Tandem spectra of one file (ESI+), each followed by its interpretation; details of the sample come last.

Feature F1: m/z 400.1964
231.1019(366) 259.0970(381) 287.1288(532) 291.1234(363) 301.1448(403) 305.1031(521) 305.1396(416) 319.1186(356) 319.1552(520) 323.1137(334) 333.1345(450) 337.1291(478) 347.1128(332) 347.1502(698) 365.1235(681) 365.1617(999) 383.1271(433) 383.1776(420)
Ion C19H30NO8+, likely [M+NH4]+ of C19H26O8; structure open. tR 5.3 min.

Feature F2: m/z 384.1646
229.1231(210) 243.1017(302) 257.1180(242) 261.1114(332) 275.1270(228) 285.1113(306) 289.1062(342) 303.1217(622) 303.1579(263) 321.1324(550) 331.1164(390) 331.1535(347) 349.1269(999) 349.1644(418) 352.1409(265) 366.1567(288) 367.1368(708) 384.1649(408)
Ion C18H26NO8+, likely [M+NH4]+ of C18H22O8; structure open. tR 4.8 min.

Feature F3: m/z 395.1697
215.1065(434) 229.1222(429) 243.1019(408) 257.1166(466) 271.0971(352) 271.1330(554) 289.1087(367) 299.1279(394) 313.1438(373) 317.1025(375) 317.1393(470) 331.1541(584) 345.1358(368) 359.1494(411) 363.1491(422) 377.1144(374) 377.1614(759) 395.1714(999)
Ion C20H27O8+, likely [M+H]+ of C20H26O8; structure open. Estimated probability 0.95. tR 5.3 min.
Peaks:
- m/z 395.1714 C20H27O8+ (precursor)
- m/z 359.1494 C20H23O6+ loss of 2 H2O
- m/z 331.1541 C19H23O5+ loss of CH2O2 + H2O
- m/z 317.1393 C18H21O5+ loss of C2H6O3
- m/z 317.1025 C17H17O6+ loss of C3H10O2
- m/z 313.1438 C19H21O4+ loss of CH6O4
- m/z 299.1279 C18H19O4+ loss of C2H8O4
- m/z 271.1330 C17H19O3+
- m/z 257.1166 C16H17O3+
- m/z 243.1019 C15H15O3+
- m/z 229.1222 C15H17O2+
- m/z 215.1065 C14H15O2+

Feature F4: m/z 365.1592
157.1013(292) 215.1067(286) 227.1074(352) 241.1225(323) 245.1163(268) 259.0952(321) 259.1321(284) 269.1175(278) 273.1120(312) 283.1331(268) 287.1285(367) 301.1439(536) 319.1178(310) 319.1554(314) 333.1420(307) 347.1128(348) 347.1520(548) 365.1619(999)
Ion C19H25O7+, likely [M+H]+ of C19H24O7; structure open. Estimated probability 0.95. tR 4.9 min.
Peaks:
- m/z 365.1619 C19H25O7+ (precursor)
- m/z 319.1178 C17H19O6+ loss of C2H6O
- m/z 301.1439 C18H21O4+ loss of CH2O2 + H2O
- m/z 287.1285 C17H19O4+ loss of C2H6O3
- m/z 283.1331 C18H19O3+ loss of CH6O4
- m/z 273.1120 C16H17O4+ loss of C3H8O3
- m/z 269.1175 C17H17O3+ loss of C2H8O4
- m/z 259.1321 C16H19O3+
- m/z 245.1163 C15H17O3+
- m/z 241.1225 C16H17O2+
- m/z 227.1074 C15H15O2+
- m/z 215.1067 C14H15O2+
- m/z 157.1013 C12H13+

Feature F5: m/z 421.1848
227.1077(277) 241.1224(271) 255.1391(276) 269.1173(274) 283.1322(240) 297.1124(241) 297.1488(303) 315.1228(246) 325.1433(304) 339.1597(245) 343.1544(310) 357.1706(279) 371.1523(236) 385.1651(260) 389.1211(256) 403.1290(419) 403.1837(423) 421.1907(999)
Ion C22H29O8+, likely [M+H]+ of C22H28O8; structure open. Estimated probability 0.93. tR 5.7 min.
Peaks:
- m/z 421.1907 C22H29O8+ (precursor)
- m/z 385.1651 C22H25O6+ loss of 2 H2O
- m/z 357.1706 C21H25O5+ loss of CH2O2 + H2O
- m/z 343.1544 C20H23O5+ loss of C2H6O3
- m/z 339.1597 C21H23O4+ loss of CH6O4
- m/z 325.1433 C20H21O4+ loss of C2H8O4
- m/z 315.1228 C18H19O5+
- m/z 297.1488 C19H21O3+
- m/z 283.1322 C18H19O3+
- m/z 269.1173 C17H17O3+
- m/z 241.1224 C16H17O2+

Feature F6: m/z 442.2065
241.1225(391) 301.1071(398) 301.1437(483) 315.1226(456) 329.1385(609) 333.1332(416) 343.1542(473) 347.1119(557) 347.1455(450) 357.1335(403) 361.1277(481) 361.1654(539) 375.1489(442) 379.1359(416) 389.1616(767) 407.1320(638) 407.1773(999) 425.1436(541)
Composition C21H32NO9+; not identified further. A better scan would help confirm this. tR 5.5 min.

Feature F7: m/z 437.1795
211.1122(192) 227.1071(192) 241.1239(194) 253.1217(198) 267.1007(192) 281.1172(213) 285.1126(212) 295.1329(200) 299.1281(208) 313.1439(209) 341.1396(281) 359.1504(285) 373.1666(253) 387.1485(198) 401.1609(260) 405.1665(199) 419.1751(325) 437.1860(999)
Composition C22H29O9+; not identified further. A better scan would help confirm this. tR 5.5 min.

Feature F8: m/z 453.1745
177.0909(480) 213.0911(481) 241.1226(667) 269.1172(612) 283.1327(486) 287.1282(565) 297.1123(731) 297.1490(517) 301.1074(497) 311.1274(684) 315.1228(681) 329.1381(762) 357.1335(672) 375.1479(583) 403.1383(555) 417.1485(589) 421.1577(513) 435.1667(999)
Ion C22H29O10+, likely [M+H]+ of C22H28O10; structure open. A better scan would help confirm this. Estimated probability 0.83. tR 5.5 min.
Peaks:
- m/z 403.1383 C21H23O8+ loss of CH6O2
- m/z 357.1335 C20H21O6+ loss of C2H8O4
- m/z 329.1381 C19H21O5+
- m/z 315.1228 C18H19O5+
- m/z 311.1274 C19H19O4+
- m/z 301.1074 C17H17O5+
- m/z 297.1490 C19H21O3+
- m/z 287.1282 C17H19O4+
- m/z 283.1327 C18H19O3+
- m/z 269.1172 C17H17O3+
- m/z 241.1226 C16H17O2+
- m/z 213.0911 C14H13O2+
- m/z 177.0909 C11H13O2+

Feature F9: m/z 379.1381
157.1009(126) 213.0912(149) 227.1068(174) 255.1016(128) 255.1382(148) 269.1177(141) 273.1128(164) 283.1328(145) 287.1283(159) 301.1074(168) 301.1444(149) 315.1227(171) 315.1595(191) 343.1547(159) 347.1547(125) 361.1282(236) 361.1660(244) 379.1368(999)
Best ion formula, uncertain: C19H23O8+. Estimated probability 0.81. tR 5.5 min.
Peaks:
- m/z 379.1368 C19H23O8+ (precursor)
- m/z 361.1282 C19H21O7+ loss of H2O
- m/z 315.1227 C18H19O5+ loss of CH2O2 + H2O
- m/z 301.1444 C18H21O4+ loss of CH2O4
- m/z 301.1074 C17H17O5+ loss of C2H6O3
- m/z 287.1283 C17H19O4+ loss of C2H4O4
- m/z 283.1328 C18H19O3+ loss of CH4O5
- m/z 273.1128 C16H17O4+
- m/z 269.1177 C17H17O3+
- m/z 255.1382 C17H19O2+
- m/z 255.1016 C16H15O3+
- m/z 227.1068 C15H15O2+
- m/z 213.0912 C14H13O2+
- m/z 157.1009 C12H13+

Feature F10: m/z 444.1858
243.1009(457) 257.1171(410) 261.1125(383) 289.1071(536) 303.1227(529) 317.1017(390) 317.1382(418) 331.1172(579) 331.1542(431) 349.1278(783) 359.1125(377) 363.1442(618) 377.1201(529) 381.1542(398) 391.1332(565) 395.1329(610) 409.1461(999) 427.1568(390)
Composition C20H30NO10+; not identified further. Estimated probability 1.00. tR 5.8 min.
Peaks:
- m/z 395.1329 C19H23O9+ loss of CH7NO
- m/z 381.1542 C19H25O8+ loss of CH5NO2
- m/z 363.1442 C19H23O7+ loss of CH7NO3
- m/z 359.1125 C19H19O7+ loss of CH11NO3
- m/z 349.1278 C18H21O7+ loss of C2H9NO3
- m/z 331.1542 C19H23O5+
- m/z 331.1172 C18H19O6+
- m/z 317.1382 C18H21O5+
- m/z 317.1017 C17H17O6+
- m/z 303.1227 C17H19O5+
- m/z 261.1125 C15H17O4+
- m/z 243.1009 C15H15O3+

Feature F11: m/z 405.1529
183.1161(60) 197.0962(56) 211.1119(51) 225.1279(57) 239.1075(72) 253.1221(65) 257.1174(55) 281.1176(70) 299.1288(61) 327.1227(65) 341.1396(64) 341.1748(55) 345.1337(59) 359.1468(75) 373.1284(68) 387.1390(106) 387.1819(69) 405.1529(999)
Composition C21H25O8+; not identified further. A better scan would help confirm this. Estimated probability 0.96. tR 5.7 min.
Peaks:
- m/z 405.1529 C21H25O8+ (precursor)
- m/z 373.1284 C20H21O7+ loss of CH4O
- m/z 345.1337 C19H21O6+ loss of C2H4O2
- m/z 327.1227 C19H19O5+ loss of C2H6O3
- m/z 299.1288 C18H19O4+
- m/z 281.1176 C18H17O3+
- m/z 257.1174 C16H17O3+
- m/z 253.1221 C17H17O2+
- m/z 239.1075 C16H15O2+
- m/z 225.1279 C16H17O+
- m/z 211.1119 C15H15O+
- m/z 197.0962 C14H13O+
- m/z 183.1161 C14H15+

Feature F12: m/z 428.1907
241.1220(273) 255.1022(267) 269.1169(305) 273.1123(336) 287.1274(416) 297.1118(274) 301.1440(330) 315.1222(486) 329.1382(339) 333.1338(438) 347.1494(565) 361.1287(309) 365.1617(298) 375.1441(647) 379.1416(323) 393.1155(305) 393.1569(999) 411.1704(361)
Ion C20H30NO9+, likely [M+NH4]+ of C20H26O9; structure open. Estimated probability 0.96. tR 5.1 min.
Peaks:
- m/z 375.1441 C20H23O7+ loss of 2 H2O + NH3
- m/z 361.1287 C19H21O7+ loss of CH9NO2
- m/z 347.1494 C19H23O6+ loss of CH7NO3
- m/z 333.1338 C18H21O6+ loss of C2H9NO3
- m/z 329.1382 C19H21O5+ loss of CH9NO4
- m/z 315.1222 C18H19O5+
- m/z 301.1440 C18H21O4+
- m/z 297.1118 C18H17O4+
- m/z 287.1274 C17H19O4+
- m/z 269.1169 C17H17O3+

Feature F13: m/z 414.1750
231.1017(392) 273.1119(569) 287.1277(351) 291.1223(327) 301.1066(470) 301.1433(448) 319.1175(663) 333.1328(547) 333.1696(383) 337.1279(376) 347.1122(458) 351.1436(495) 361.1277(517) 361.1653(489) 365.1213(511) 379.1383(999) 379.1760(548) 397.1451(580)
Best ion formula, uncertain: C19H28NO9+. Estimated probability 0.57. tR 5.6 min.
Peaks:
- m/z 379.1383 C19H23O8+ loss of H2O + NH3
- m/z 361.1277 C19H21O7+ loss of 2 H2O + NH3
- m/z 351.1436 C18H23O7+ loss of CH5NO2
- m/z 347.1122 C18H19O7+ loss of CH9NO2
- m/z 337.1279 C17H21O7+ loss of C2H7NO2
- m/z 333.1328 C18H21O6+ loss of CH7NO3
- m/z 319.1175 C17H19O6+ loss of C2H9NO3
- m/z 301.1433 C18H21O4+
- m/z 301.1066 C17H17O5+
- m/z 291.1223 C16H19O5+
- m/z 287.1277 C17H19O4+
- m/z 273.1119 C16H17O4+
- m/z 231.1017 C14H15O3+

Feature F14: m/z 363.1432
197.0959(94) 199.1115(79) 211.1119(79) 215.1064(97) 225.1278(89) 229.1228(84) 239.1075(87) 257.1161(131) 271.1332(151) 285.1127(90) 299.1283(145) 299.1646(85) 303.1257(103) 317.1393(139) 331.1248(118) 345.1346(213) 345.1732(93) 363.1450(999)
Composition C19H23O7+; not identified further. May be an in-source fragment. Estimated probability 1.00. tR 4.7 min.
Peaks:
- m/z 363.1450 C19H23O7+ (precursor)
- m/z 317.1393 C18H21O5+ loss of CH2O2
- m/z 299.1283 C18H19O4+ loss of CH2O2 + H2O
- m/z 285.1127 C17H17O4+ loss of C2H6O3
- m/z 271.1332 C17H19O3+ loss of C2H4O4
- m/z 239.1075 C16H15O2+
- m/z 229.1228 C15H17O2+
- m/z 225.1278 C16H17O+
- m/z 215.1064 C14H15O2+
- m/z 211.1119 C15H15O+
- m/z 199.1115 C14H15O+
- m/z 197.0959 C14H13O+

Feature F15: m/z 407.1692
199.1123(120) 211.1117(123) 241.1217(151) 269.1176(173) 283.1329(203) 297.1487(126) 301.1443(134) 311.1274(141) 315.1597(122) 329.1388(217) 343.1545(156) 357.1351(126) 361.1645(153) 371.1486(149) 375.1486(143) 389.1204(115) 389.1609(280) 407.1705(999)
Ion C21H27O8+, likely [M+H]+ of C21H26O8; structure open. Estimated probability 0.92. tR 5.7 min.
Peaks:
- m/z 407.1705 C21H27O8+ (precursor)
- m/z 371.1486 C21H23O6+ loss of 2 H2O
- m/z 361.1645 C20H25O6+ loss of CH2O2
- m/z 343.1545 C20H23O5+ loss of CH2O2 + H2O
- m/z 329.1388 C19H21O5+ loss of C2H6O3
- m/z 315.1597 C19H23O4+ loss of C2H4O4
- m/z 311.1274 C19H19O4+ loss of C2H8O4
- m/z 301.1443 C18H21O4+
- m/z 297.1487 C19H21O3+
- m/z 283.1329 C18H19O3+
- m/z 269.1176 C17H17O3+
- m/z 241.1217 C16H17O2+
- m/z 211.1117 C15H15O+
- m/z 199.1123 C14H15O+

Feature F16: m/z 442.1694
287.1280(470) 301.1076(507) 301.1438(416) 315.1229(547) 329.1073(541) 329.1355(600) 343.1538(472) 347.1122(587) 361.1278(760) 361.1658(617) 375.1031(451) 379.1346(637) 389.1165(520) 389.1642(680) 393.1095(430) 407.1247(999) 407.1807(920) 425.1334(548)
Ion C20H28NO10+, likely [M+NH4]+ of C20H24O10; structure open. Estimated probability 0.93. tR 5.1 min.
Peaks:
- m/z 361.1278 C19H21O7+ loss of CH7NO3
- m/z 347.1122 C18H19O7+ loss of C2H9NO3
- m/z 315.1229 C18H19O5+
- m/z 301.1438 C18H21O4+
- m/z 301.1076 C17H17O5+
- m/z 287.1280 C17H19O4+

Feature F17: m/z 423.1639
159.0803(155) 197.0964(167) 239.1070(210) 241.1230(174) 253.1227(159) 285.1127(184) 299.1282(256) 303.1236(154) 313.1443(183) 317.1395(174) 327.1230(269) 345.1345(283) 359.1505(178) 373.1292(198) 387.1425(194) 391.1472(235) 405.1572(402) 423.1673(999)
Ion C21H27O9+, likely [M+H]+ of C21H26O9; structure open. Estimated probability 0.88. tR 5.1 min.
Peaks:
- m/z 423.1673 C21H27O9+ (precursor)
- m/z 373.1292 C20H21O7+ loss of CH6O2
- m/z 327.1230 C19H19O5+ loss of C2H8O4
- m/z 313.1443 C19H21O4+
- m/z 303.1236 C17H19O5+
- m/z 299.1282 C18H19O4+
- m/z 285.1127 C17H17O4+
- m/z 253.1227 C17H17O2+
- m/z 241.1230 C16H17O2+
- m/z 239.1070 C16H15O2+
- m/z 197.0964 C14H13O+
- m/z 159.0803 C11H11O+

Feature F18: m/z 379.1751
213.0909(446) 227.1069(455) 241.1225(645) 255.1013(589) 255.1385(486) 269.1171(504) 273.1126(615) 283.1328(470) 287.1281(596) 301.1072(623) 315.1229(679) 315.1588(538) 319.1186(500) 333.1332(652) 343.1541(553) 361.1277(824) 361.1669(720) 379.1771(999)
Ion C20H27O7+, likely [M+H]+ of C20H26O7; structure open. Estimated probability 0.88. tR 5.2 min.
Peaks:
- m/z 379.1771 C20H27O7+ (precursor)
- m/z 343.1541 C20H23O5+ loss of 2 H2O
- m/z 333.1332 C18H21O6+ loss of C2H6O
- m/z 319.1186 C17H19O6+ loss of C3H8O
- m/z 315.1588 C19H23O4+ loss of CH2O2 + H2O
- m/z 315.1229 C18H19O5+ loss of C2H8O2
- m/z 301.1072 C17H17O5+ loss of C3H10O2
- m/z 287.1281 C17H19O4+ loss of C3H8O3
- m/z 283.1328 C18H19O3+ loss of C2H8O4
- m/z 273.1126 C16H17O4+
- m/z 269.1171 C17H17O3+
- m/z 255.1385 C17H19O2+
- m/z 241.1225 C16H17O2+
- m/z 227.1069 C15H15O2+
- m/z 213.0909 C14H13O2+

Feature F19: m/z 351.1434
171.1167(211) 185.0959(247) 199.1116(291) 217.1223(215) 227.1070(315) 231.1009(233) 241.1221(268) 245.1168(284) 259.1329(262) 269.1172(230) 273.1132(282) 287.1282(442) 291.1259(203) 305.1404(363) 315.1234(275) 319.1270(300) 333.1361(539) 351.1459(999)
Ion C18H23O7+, likely [M+H]+ of C18H22O7; structure open. Estimated probability 0.91. tR 4.9 min.
Peaks:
- m/z 351.1459 C18H23O7+ (precursor)
- m/z 315.1234 C18H19O5+ loss of 2 H2O
- m/z 287.1282 C17H19O4+ loss of CH2O2 + H2O
- m/z 269.1172 C17H17O3+ loss of CH6O4
- m/z 259.1329 C16H19O3+ loss of C2H4O4
- m/z 245.1168 C15H17O3+
- m/z 241.1221 C16H17O2+
- m/z 231.1009 C14H15O3+
- m/z 227.1070 C15H15O2+
- m/z 217.1223 C14H17O2+
- m/z 199.1116 C14H15O+
- m/z 185.0959 C13H13O+
- m/z 171.1167 C13H15+
Structure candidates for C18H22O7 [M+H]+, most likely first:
- CCc1oc(=O)cc2c1CC1OC(=O)C3(C)C(O)C(O)C(O)C2(C)C13 (19%)
- CC(C)c1oc(=O)cc2c1C(O)C1OC(=O)C3CC(O)C(O)C2(C)C31 (4%)
- CC1C(=O)OC2CC34C5CC(C(C)(C)C)C3C(=O)OC4(C(=O)O5)C21O (3%)
- other (74%)

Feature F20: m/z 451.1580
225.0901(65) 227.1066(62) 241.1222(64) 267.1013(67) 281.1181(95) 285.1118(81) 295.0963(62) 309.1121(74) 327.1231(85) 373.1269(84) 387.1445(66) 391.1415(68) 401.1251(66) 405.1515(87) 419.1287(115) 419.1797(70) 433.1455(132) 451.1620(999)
Best ion formula, uncertain: C22H27O10+. A better scan would help confirm this. Estimated probability 0.68. tR 5.1 min.
Peaks:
- m/z 451.1620 C22H27O10+ (precursor)
- m/z 387.1445 C21H23O7+ loss of CH2O2 + H2O
- m/z 327.1231 C19H19O5+
- m/z 309.1121 C19H17O4+
- m/z 285.1118 C17H17O4+
- m/z 281.1181 C18H17O3+
- m/z 267.1013 C17H15O3+
- m/z 241.1222 C16H17O2+
- m/z 227.1066 C15H15O2+
- m/z 225.0901 C15H13O2+

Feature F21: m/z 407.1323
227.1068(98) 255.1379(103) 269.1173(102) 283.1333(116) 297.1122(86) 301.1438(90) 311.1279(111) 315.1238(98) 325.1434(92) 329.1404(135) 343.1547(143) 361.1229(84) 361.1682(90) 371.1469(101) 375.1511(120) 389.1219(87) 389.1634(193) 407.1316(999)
Best ion formula, uncertain: C20H23O9+. This ion alone may not settle the call. Estimated probability 0.72. tR 5.2 min.
Peaks:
- m/z 407.1316 C20H23O9+ (precursor)
- m/z 389.1219 C20H21O8+ loss of H2O
- m/z 311.1279 C19H19O4+ loss of CH4O5
- m/z 301.1438 C18H21O4+
- m/z 297.1122 C18H17O4+
- m/z 283.1333 C18H19O3+
- m/z 269.1173 C17H17O3+
- m/z 255.1379 C17H19O2+
- m/z 227.1068 C15H15O2+

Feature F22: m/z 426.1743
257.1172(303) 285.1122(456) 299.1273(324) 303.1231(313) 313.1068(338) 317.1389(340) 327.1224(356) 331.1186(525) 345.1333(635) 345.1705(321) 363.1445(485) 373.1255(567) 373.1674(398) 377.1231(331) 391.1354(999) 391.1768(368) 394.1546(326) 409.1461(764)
Best ion formula, uncertain: C20H28NO9+. This ion alone may not settle the call. Estimated probability 0.85. tR 4.9 min.
Peaks:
- m/z 377.1231 C19H21O8+ loss of CH7NO
- m/z 363.1445 C19H23O7+ loss of CH5NO2
- m/z 345.1333 C19H21O6+ loss of CH7NO3
- m/z 331.1186 C18H19O6+ loss of C2H9NO3
- m/z 327.1224 C19H19O5+ loss of CH9NO4
- m/z 317.1389 C18H21O5+
- m/z 313.1068 C18H17O5+
- m/z 303.1231 C17H19O5+
- m/z 299.1273 C18H19O4+
- m/z 285.1122 C17H17O4+
- m/z 257.1172 C16H17O3+

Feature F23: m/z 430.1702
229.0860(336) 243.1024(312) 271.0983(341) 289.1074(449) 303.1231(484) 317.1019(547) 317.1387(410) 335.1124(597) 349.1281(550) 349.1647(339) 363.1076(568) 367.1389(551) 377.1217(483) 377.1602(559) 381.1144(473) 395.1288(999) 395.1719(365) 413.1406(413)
Ion C19H28NO10+, likely [M+NH4]+ of C19H24O10; structure open. Estimated probability 0.95. tR 5.0 min.
Peaks:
- m/z 367.1389 C18H23O8+ loss of CH5NO2
- m/z 363.1076 C18H19O8+ loss of CH9NO2
- m/z 349.1281 C18H21O7+ loss of CH7NO3
- m/z 335.1124 C17H19O7+ loss of C2H9NO3
- m/z 317.1387 C18H21O5+
- m/z 317.1019 C17H17O6+
- m/z 303.1231 C17H19O5+
- m/z 289.1074 C16H17O5+
- m/z 229.0860 C14H13O3+

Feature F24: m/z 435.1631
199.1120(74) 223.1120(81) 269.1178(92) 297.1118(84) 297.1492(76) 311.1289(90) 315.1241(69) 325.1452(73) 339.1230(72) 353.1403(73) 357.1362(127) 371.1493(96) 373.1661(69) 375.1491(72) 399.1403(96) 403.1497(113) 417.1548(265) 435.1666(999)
Best ion formula, uncertain: C22H27O9+. A better scan would help confirm this. Estimated probability 0.78. tR 4.9 min.
Peaks:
- m/z 435.1666 C22H27O9+ (precursor)
- m/z 417.1548 C22H25O8+ loss of H2O
- m/z 371.1493 C21H23O6+ loss of CH2O2 + H2O
- m/z 339.1230 C20H19O5+ loss of C2H8O4
- m/z 297.1492 C19H21O3+
- m/z 297.1118 C18H17O4+
- m/z 269.1178 C17H17O3+
- m/z 223.1120 C16H15O+
- m/z 199.1120 C14H15O+

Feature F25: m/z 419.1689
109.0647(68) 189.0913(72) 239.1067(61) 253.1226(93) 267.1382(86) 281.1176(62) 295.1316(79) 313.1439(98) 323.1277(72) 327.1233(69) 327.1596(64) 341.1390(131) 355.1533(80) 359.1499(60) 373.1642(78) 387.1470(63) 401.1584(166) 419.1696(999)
Best ion formula, uncertain: C22H27O8+. Estimated probability 0.57. tR 5.7 min.
Peaks:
- m/z 419.1696 C22H27O8+ (precursor)
- m/z 401.1584 C22H25O7+ loss of H2O
- m/z 373.1642 C21H25O6+ loss of CH2O2
- m/z 359.1499 C20H23O6+ loss of C2H4O2
- m/z 355.1533 C21H23O5+ loss of CH2O2 + H2O
- m/z 341.1390 C20H21O5+ loss of C2H6O3
- m/z 327.1596 C20H23O4+ loss of C2H4O4
- m/z 327.1233 C19H19O5+ loss of C3H8O3
- m/z 323.1277 C20H19O4+ loss of C2H8O4
- m/z 313.1439 C19H21O4+
- m/z 281.1176 C18H17O3+
- m/z 267.1382 C18H19O2+
- m/z 253.1226 C17H17O2+
- m/z 239.1067 C16H15O2+
- m/z 189.0913 C12H13O2+
- m/z 109.0647 C7H9O+

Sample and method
Source given for the study: environmental samples
Acquired on: Q Exactive
Sample metadata: method: C18 reverse phase, Q Exactive, positive ESI; material: dissolved organic matter from seawater (PPL extract); setting: Station M; extract: solid phase extraction (PPL), methanol
Dataset: Lab ETNP 2017 and 2018
Keywords: DOM, marine metabolomes
MassIVE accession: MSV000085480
